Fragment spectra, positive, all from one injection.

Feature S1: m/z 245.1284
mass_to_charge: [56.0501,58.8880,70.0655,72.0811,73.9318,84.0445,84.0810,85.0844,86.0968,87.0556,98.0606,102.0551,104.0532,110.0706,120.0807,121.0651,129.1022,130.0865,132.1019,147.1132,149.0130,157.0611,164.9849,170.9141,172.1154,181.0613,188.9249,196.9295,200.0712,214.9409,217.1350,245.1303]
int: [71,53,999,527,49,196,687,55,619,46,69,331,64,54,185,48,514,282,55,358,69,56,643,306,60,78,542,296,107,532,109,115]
Ion C14H17N2O2+, likely [M+H]+ of C14H16N2O2; structure open. Confidence 0.70. tR 0.8 min.
Annotated peaks: 56.0501 C3H6N+ loss of C11H11NO2; 70.0655 C4H8N+ loss of C10H9NO2; 72.0811 C4H10N+ loss of C10H7NO2; 84.0445 C4H6NO+ loss of C10H11NO; 84.0810 C5H10N+ loss of C9H7NO2; 86.0968 C5H12N+ loss of C9H5NO2; 87.0556 C3H7N2O+ loss of C11H10O; 98.0606 C5H8NO+ loss of C9H9NO; 102.0551 C4H8NO2+ loss of C10H9N; 120.0807 C8H10N+ loss of C6H7NO2; 121.0651 C8H9O+ loss of C6H8N2O; 129.1022 C6H13N2O+ loss of C8H4O; 130.0865 C6H12NO2+ loss of C8H5N; 200.0712 C12H10NO2+ loss of C2H7N; 245.1303 precursor

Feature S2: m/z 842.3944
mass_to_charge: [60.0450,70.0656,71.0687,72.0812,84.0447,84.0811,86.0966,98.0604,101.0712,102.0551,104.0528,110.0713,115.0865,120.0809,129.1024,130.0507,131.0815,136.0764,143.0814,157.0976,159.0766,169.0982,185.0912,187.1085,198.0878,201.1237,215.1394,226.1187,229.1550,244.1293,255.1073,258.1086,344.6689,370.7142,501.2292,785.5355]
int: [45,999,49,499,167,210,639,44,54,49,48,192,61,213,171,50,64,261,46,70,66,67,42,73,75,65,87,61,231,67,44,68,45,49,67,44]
By mass alone: 159.0766 C6H11N2O3+, 157.0976 C7H13N2O2+, 136.0764 C8H10NO+, 131.0815 C5H11N2O2+, 130.0507 C5H8NO3+, 129.1024 C6H13N2O+, 120.0809 C8H10N+, 115.0865 C5H11N2O+, 110.0713 C5H8N3+, 101.0712 C4H9N2O+, 86.0966 C5H12N+, 84.0811 C5H10N+, 84.0447 C4H6NO+, 72.0812 C4H10N+, 70.0656 C4H8N+. Formula: undetermined. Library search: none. tR 3.1 min.

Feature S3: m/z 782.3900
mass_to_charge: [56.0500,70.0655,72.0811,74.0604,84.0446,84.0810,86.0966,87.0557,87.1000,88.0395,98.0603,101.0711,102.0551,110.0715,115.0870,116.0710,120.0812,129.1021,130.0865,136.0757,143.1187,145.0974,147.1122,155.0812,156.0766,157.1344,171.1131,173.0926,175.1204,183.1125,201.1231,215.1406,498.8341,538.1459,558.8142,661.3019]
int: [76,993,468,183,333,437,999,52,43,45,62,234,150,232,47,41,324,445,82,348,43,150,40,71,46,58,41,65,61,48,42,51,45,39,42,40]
By mass alone: 173.0926 C7H13N2O3+, 157.1344 C8H17N2O+, 145.0974 C6H13N2O2+, 136.0757 C8H10NO+, 130.0865 C6H12NO2+, 120.0812 C8H10N+, 110.0715 C5H8N3+, 102.0551 C4H8NO2+, 101.0711 C4H9N2O+, 98.0603 C5H8NO+, 87.0557 C3H7N2O+, 86.0966 C5H12N+, 84.0810 C5H10N+, 84.0446 C4H6NO+, 74.0604 C3H8NO+, 72.0811 C4H10N+, 70.0655 C4H8N+, 56.0500 C3H6N+. Formula: undetermined. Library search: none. tR 3.2 min.

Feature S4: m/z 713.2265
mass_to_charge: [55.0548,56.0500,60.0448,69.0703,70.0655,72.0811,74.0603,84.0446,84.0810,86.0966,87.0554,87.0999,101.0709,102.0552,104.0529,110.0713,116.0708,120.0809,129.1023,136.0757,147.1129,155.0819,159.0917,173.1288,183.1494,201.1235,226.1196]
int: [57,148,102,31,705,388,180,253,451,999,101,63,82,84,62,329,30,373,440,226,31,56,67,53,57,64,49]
By mass alone: 173.1288 C8H17N2O2+, 159.0917 C10H11N2+, 155.0819 C7H11N2O2+, 136.0757 C8H10NO+, 129.1023 C6H13N2O+, 120.0809 C8H10N+, 110.0713 C5H8N3+, 102.0552 C4H8NO2+, 101.0709 C4H9N2O+, 87.0554 C3H7N2O+, 86.0966 C5H12N+, 84.0810 C5H10N+, 84.0446 C4H6NO+, 74.0603 C3H8NO+, 72.0811 C4H10N+, 70.0655 C4H8N+, 60.0448 C2H6NO+, 56.0500 C3H6N+, 55.0548 C4H7+. Candidate ion formulas, none certain: C28H37N6O16+ (95% of fragment height). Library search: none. tR 3.6 min.

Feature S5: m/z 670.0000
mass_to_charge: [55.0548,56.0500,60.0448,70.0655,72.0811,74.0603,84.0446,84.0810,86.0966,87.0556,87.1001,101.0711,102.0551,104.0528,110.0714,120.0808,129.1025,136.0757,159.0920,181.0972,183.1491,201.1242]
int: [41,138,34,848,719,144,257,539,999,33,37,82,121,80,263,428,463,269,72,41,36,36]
By mass alone: 159.0920 C10H11N2+, 136.0757 C8H10NO+, 129.1025 C6H13N2O+, 120.0808 C8H10N+, 110.0714 C5H8N3+, 102.0551 C4H8NO2+, 101.0711 C4H9N2O+, 86.0966 C5H12N+, 84.0810 C5H10N+, 84.0446 C4H6NO+, 74.0603 C3H8NO+, 72.0811 C4H10N+, 70.0655 C4H8N+, 56.0500 C3H6N+. Formula: undetermined. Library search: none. tR 3.9 min.

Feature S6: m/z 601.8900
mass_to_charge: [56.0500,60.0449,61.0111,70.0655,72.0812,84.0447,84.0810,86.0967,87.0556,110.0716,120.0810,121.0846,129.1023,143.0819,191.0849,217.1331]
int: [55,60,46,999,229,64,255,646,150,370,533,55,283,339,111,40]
By mass alone: 143.0819 C6H11N2O2+, 129.1023 C6H13N2O+, 120.0810 C8H10N+, 110.0716 C5H8N3+, 87.0556 C3H7N2O+, 86.0967 C5H12N+, 84.0810 C5H10N+, 84.0447 C4H6NO+, 72.0812 C4H10N+, 70.0655 C4H8N+, 60.0449 C2H6NO+, 56.0500 C3H6N+. Formula: undetermined. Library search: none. tR 4.2 min.

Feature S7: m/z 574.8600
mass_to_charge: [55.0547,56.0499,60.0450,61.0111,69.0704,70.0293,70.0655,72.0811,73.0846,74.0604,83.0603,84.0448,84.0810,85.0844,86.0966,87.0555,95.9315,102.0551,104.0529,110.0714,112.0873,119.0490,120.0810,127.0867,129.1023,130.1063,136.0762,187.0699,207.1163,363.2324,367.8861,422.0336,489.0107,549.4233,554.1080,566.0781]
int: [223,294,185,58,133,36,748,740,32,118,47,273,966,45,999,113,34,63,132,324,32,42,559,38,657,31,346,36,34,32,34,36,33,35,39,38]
By mass alone: 136.0762 C8H10NO+, 129.1023 C6H13N2O+, 120.0810 C8H10N+, 110.0714 C5H8N3+, 102.0551 C4H8NO2+, 87.0555 C3H7N2O+, 86.0966 C5H12N+, 84.0810 C5H10N+, 84.0448 C4H6NO+, 74.0604 C3H8NO+, 72.0811 C4H10N+, 70.0655 C4H8N+, 69.0704 C5H9+, 60.0450 C2H6NO+, 56.0499 C3H6N+, 55.0547 C4H7+. Formula: undetermined. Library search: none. tR 4.3 min.

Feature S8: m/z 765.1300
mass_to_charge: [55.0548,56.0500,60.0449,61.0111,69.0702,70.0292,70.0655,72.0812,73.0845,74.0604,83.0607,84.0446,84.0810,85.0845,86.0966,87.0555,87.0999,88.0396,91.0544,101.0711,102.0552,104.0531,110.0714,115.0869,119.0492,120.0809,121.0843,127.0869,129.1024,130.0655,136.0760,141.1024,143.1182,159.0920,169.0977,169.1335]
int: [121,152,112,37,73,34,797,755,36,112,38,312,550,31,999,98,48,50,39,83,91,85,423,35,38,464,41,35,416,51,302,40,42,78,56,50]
By mass alone: 169.0977 C8H13N2O2+, 159.0920 C10H11N2+, 136.0760 C8H10NO+, 130.0655 C9H8N+, 129.1024 C6H13N2O+, 120.0809 C8H10N+, 110.0714 C5H8N3+, 102.0552 C4H8NO2+, 101.0711 C4H9N2O+, 88.0396 C3H6NO2+, 87.0555 C3H7N2O+, 86.0966 C5H12N+, 84.0810 C5H10N+, 84.0446 C4H6NO+, 74.0604 C3H8NO+, 72.0812 C4H10N+, 70.0655 C4H8N+, 69.0702 C5H9+, 60.0449 C2H6NO+, 56.0500 C3H6N+, 55.0548 C4H7+. Formula: undetermined. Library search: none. tR 4.6 min.

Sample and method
Sample origin: Mus musculus
Instrument: Q Exactive
Method: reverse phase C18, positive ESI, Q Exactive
Material: caecum
Extract: methanol-water (1:1)
Title: ABX 3D Mouse Plates 1-16
